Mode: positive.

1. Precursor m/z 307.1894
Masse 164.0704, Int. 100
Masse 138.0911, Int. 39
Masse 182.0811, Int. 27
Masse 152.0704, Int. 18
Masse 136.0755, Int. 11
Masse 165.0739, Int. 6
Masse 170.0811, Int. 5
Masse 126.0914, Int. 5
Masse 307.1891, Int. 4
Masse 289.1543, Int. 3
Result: Tentative composition C18H27O4+. This scan alone may not settle the call. Much of the strong signal is not assigned to this ion. RT 179 s.

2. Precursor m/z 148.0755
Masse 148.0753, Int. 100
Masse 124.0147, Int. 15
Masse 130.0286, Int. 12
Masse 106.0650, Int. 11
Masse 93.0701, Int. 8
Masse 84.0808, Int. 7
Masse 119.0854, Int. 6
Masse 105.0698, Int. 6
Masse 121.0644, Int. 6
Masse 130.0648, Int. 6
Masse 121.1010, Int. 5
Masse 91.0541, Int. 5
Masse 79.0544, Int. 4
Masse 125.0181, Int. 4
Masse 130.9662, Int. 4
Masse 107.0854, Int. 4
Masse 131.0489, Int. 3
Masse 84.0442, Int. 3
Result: The ion is C9H10NO+. RT 177 s.

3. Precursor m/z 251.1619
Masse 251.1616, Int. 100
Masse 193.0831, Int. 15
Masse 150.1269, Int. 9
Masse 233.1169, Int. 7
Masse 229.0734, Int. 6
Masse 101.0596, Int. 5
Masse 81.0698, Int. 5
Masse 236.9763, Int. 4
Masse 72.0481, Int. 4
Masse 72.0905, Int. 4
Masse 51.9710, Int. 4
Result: Tentative composition C13H24NaO3+. This scan alone may not settle the call. RT 171 s.

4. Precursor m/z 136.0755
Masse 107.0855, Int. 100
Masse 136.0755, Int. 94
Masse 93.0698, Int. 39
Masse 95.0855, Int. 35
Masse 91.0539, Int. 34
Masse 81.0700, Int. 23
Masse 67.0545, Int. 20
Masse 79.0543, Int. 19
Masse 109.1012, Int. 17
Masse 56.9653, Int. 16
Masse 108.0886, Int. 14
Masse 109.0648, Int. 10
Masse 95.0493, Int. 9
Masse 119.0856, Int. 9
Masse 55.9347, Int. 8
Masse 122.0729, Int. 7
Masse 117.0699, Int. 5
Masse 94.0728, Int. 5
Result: The ion is C8H10NO+. RT 171 s.

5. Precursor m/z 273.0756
Masse 163.0387, Int. 100 C9H7O3+
Masse 273.0754, Int. 89 C15H13O5+ (precursor)
Masse 164.0422, Int. 7
Masse 72.0809, Int. 7
Masse 181.0870, Int. 5
Masse 224.9515, Int. 4
Masse 138.1176, Int. 4
Masse 67.0403, Int. 4
Result: Ion C15H13O5+, likely [M+H]+ of C15H12O5; structure open. RT 164 s.

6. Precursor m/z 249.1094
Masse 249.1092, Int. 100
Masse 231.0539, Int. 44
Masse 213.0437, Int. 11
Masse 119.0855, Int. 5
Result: Tentative composition C12H18NaO4+. This ion alone may not settle the call. RT 159 s.

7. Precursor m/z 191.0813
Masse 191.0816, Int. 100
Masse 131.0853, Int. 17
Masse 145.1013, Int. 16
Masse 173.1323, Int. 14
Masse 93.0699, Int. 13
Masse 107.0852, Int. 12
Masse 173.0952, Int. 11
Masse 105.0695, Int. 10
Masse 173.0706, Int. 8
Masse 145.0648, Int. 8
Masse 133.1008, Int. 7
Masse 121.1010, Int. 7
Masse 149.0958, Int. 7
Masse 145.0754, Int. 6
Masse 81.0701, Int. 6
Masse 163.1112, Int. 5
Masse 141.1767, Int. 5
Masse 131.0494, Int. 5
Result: The ion is C10H11N2O2+. Possibly formed in the source. RT 170 s.

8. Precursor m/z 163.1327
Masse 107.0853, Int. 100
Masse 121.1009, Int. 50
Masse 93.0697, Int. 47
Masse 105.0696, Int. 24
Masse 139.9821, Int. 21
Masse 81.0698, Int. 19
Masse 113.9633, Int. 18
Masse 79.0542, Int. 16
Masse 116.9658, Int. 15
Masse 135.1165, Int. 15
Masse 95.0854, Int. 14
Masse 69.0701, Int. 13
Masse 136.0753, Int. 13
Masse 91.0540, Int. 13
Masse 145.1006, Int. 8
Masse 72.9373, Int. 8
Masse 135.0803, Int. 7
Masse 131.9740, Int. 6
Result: Ion C8H19O3+, likely [M+H]+ of C8H18O3; structure open. RT 177 s.

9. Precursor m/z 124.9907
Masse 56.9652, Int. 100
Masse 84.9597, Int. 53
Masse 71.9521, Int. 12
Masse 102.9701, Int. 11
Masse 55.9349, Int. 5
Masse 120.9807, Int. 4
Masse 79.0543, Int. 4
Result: Likely inorganic or metal-containing ion. RT 160 s.

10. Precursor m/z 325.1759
Masse 164.0704, Int. 100 C9H10NO2+
Masse 182.0813, Int. 52 C9H12NO3+
Masse 126.0908, Int. 13 C7H12NO+
Masse 279.1691, Int. 9 C15H23N2O3+ loss of CH2O2
Masse 165.0741, Int. 8
Masse 183.0831, Int. 6
Masse 128.9186, Int. 6
Masse 121.9679, Int. 5
Masse 83.0856, Int. 5 C6H11+
Masse 56.0354, Int. 5
Masse 53.0486, Int. 4
Result: Tentative composition C16H25N2O5+. This scan alone may not settle the call. RT 169 s.

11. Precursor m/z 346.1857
Masse 160.0602, Int. 100 C6H10NO4+
Masse 114.0549, Int. 82
Masse 142.0498, Int. 71
Masse 346.1866, Int. 27 C16H28NO7+ (precursor)
Masse 112.0754, Int. 14
Masse 87.0440, Int. 13 C4H7O2+
Masse 162.8918, Int. 6
Masse 123.0447, Int. 6 C7H7O2+
Masse 79.8749, Int. 6
Masse 240.2755, Int. 6
Masse 63.9610, Int. 5
Result: Tentative composition C16H28NO7+. This spectrum alone may not be enough to confirm it. RT 152 s.

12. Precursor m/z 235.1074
Masse 235.1085, Int. 100 C12H15N2O3+ (precursor)
Masse 217.0971, Int. 88 C12H13N2O2+ loss of H2O
Masse 191.0814, Int. 52 C10H11N2O2+ loss of C2H4O
Masse 147.0910, Int. 17 C9H11N2+ loss of C3H4O3
Masse 189.1016, Int. 15 C11H13N2O+ loss of CH2O2
Masse 217.1186, Int. 7
Masse 175.1119, Int. 6
Masse 218.0999, Int. 5
Masse 171.1169, Int. 4
Masse 133.1008, Int. 4 C10H13+
Masse 161.1330, Int. 4
Masse 121.0645, Int. 4 C8H9O+
Masse 56.9651, Int. 4
Masse 67.0544, Int. 4 C5H7+
Masse 171.1506, Int. 4
Masse 229.0742, Int. 4
Masse 131.0877, Int. 3
Masse 55.0546, Int. 3
Result: [M+H]+ of C12H14N2O3; best candidate, uncertain: 4-(2-hydroxyethyl)-6,7-dimethyl-1H-quinoxaline-2,3-dione, Cc1cc2[nH]c(=O)c(=O)n(CCO)c2cc1C. RT 172 s.
Ranked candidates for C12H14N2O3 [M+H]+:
4-(2-hydroxyethyl)-6,7-dimethyl-1H-quinoxaline-2,3-dione, Cc1cc2[nH]c(=O)c(=O)n(CCO)c2cc1C, p=54%
not listed, p=46%

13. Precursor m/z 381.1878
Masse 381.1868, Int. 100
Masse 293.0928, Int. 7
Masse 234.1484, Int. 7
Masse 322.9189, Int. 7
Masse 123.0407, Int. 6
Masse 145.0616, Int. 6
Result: Tentative composition C18H30NaO7+. This scan alone may not settle the call. RT 171 s.

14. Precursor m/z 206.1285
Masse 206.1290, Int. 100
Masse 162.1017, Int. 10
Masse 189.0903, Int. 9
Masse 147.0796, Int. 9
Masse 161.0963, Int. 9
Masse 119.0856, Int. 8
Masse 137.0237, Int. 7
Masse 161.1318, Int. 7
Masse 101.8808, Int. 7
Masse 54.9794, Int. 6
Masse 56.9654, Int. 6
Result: Tentative composition C11H16N3O+. This ion alone may not settle the call. RT 157 s.

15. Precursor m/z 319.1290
Masse 273.1230, Int. 100 C15H17N2O3+ loss of CH2O2
Masse 271.1072, Int. 80 C15H15N2O3+ loss of CH4O2
Masse 229.0965, Int. 53 C13H13N2O2+ loss of C3H6O3
Masse 301.1176, Int. 52 C16H17N2O4+ loss of H2O
Masse 243.1127, Int. 41 C14H15N2O2+ loss of C2H4O3
Masse 319.1284, Int. 30 C16H19N2O5+ (precursor)
Masse 255.1134, Int. 17 C15H15N2O2+ loss of CH2O2 + H2O
Masse 283.1069, Int. 15 C16H15N2O3+ loss of 2 H2O
Masse 274.1281, Int. 12
Masse 241.0956, Int. 9
Masse 215.1156, Int. 9
Masse 215.8429, Int. 8
Masse 189.1732, Int. 6
Masse 82.0763, Int. 5
Masse 57.9536, Int. 4
Result: Ion C16H19N2O5+, likely [M+H]+ of C16H18N2O5; structure open. RT 164 s.

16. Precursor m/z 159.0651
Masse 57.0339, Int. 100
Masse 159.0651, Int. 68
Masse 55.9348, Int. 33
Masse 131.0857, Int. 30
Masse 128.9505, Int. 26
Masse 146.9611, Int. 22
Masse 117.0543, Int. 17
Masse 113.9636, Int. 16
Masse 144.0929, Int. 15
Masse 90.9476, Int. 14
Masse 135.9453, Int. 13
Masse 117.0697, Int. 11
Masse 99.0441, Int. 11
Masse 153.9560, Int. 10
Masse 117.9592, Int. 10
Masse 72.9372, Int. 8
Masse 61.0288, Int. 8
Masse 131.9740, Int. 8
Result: Tentative composition C7H11O4+. Possibly formed in the source. RT 175 s.

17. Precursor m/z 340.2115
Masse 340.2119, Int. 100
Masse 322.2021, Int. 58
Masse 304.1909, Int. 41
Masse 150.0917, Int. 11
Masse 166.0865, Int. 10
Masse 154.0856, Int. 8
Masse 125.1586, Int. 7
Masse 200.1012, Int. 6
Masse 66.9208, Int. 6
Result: Ion C18H30NO5+, likely [M+H]+ of C18H29NO5; structure open. RT 178 s.

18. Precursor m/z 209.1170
Masse 149.0961, Int. 100 C10H13O+ loss of C2H4O2
Masse 163.1118, Int. 75 C11H15O+ loss of CH2O2
Masse 191.1064, Int. 67 C12H15O2+ loss of H2O
Masse 209.1166, Int. 62 C12H17O3+ (precursor)
Masse 145.1008, Int. 61 C11H13+ loss of CH2O2 + H2O
Masse 121.1012, Int. 55 C9H13+ loss of C3H4O3
Masse 131.0853, Int. 47 C10H11+ loss of C2H6O3
Masse 135.1165, Int. 35 C10H15+ loss of C2H2O3
Masse 167.1061, Int. 26 C10H15O2+ loss of C2H2O
Masse 93.0698, Int. 20 C7H9+
Masse 67.0546, Int. 14 C5H7+
Masse 107.0851, Int. 14 C8H11+
Masse 81.0701, Int. 13 C6H9+
Masse 163.1245, Int. 11
Masse 79.0543, Int. 10 C6H7+
Masse 149.0600, Int. 10 C9H9O2+ loss of C3H8O
Masse 105.0700, Int. 8 C8H9+
Masse 121.0644, Int. 7 C8H9O+ loss of C4H8O2
Result: Tentatively 12-hydroxyjasmonic acid, O=C(O)CC1CCC(=O)C1CC=CCCO or a related isomer (C12H18O4, [M+H-H2O]+). RT 158 s.
Ranked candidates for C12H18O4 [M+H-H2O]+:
12-hydroxyjasmonic acid, O=C(O)CC1CCC(=O)C1CC=CCCO, p=22%
4'-hydroxyjasmonic acid, CC(O)C=CCC1C(=O)CCC1CC(=O)O, p=6%
not listed, p=72%

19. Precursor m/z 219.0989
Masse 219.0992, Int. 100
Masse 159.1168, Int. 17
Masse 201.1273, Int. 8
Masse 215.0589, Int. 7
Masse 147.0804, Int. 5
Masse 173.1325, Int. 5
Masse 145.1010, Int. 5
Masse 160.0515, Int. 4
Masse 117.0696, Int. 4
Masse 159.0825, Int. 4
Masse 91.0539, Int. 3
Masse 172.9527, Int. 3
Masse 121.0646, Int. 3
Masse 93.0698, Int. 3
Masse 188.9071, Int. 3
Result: The ion is C11H16NaO3+. This ion alone may not settle the call. RT 173 s.

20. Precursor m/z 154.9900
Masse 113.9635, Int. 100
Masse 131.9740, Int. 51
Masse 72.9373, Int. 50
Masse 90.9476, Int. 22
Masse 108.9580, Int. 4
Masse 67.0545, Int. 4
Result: Likely inorganic or metal-containing ion. RT 177 s.

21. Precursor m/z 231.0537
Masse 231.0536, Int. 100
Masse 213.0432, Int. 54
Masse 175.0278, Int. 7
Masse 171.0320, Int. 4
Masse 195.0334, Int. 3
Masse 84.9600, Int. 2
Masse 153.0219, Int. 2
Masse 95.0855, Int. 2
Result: Likely metal adduct ion. RT 160 s.

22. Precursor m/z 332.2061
Masse 272.1852, Int. 100 C14H26NO4+ loss of C2H4O2
Masse 332.2062, Int. 86 C16H30NO6+ (precursor)
Masse 137.0959, Int. 17 C9H13O+
Masse 236.1644, Int. 14 C14H22NO2+ loss of C2H8O4
Masse 273.1883, Int. 8
Masse 101.0596, Int. 7 C5H9O2+
Masse 100.0754, Int. 7 C5H10NO+
Masse 172.1325, Int. 6 C9H18NO2+
Masse 154.1220, Int. 4 C9H16NO+
Result: Ion C16H30NO6+, likely [M+H]+ of C16H29NO6; structure open. RT 160 s.

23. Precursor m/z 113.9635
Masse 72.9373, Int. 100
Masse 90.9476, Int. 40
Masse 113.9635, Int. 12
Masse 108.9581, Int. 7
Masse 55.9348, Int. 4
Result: Reads as iron adduct ion (FeC2H4NO+). RT 159 s.

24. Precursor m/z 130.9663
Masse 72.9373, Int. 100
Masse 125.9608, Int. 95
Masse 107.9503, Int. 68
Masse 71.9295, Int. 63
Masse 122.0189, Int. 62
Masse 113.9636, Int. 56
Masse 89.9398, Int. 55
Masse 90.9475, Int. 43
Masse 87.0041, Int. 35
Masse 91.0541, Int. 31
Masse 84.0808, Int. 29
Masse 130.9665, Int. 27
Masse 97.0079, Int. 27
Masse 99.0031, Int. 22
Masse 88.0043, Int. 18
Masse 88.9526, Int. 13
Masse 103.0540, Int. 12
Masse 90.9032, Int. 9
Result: Reads as iron adduct ion (FeC2H5NO2+). RT 167 s.

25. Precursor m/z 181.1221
Masse 121.1009, Int. 100 C9H13+ loss of C2H4O2
Masse 163.1113, Int. 70 C11H15O+ loss of H2O
Masse 93.0697, Int. 36 C7H9+ loss of C4H8O2
Masse 135.1166, Int. 35 C10H15+ loss of CH2O2
Masse 81.0700, Int. 35 C6H9+
Masse 181.1220, Int. 30 C11H17O2+ (precursor)
Masse 107.0854, Int. 26 C8H11+ loss of C3H6O2
Masse 80.0496, Int. 21
Masse 135.0801, Int. 21 C9H11O+ loss of C2H6O
Masse 79.0543, Int. 21 C6H7+
Masse 140.0679, Int. 19
Masse 125.0594, Int. 19 C7H9O2+ loss of C4H8
Masse 145.1010, Int. 17 C11H13+ loss of 2 H2O
Masse 150.0907, Int. 13
Masse 136.0754, Int. 12
Masse 163.1479, Int. 11
Masse 83.0492, Int. 11 C5H7O+ loss of C6H10O
Masse 176.9800, Int. 10
Result: Ion C11H17O2+, likely [M+H]+ of C11H16O2; structure open. RT 154 s.
Ranked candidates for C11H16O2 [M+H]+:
Dihydroactinidiolide, CC1(C)CCCC2(C)OC(=O)C=C12, p=30%
4-(4-methylpent-3-enyl)-2,3-dihydropyran-6-one, CC(C)=CCCC1=CC(=O)OCC1, p=5%
not listed, p=65%

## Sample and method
Species: Ceratotherium simum simum (southern white rhinoceros)
Instrument: Q Exactive
This injection: method: C18 reverse phase, positive ESI, Q Exactive; health: healthy; material: feces; setting: zoo; extract: methanol-water (1:1); latitude and longitude as deposited: 32.88 N, 117.23 W; sex: female
Title: SD Zoo - Rhino fecal samples 2019
Tags: Rhino, fecal
MassIVE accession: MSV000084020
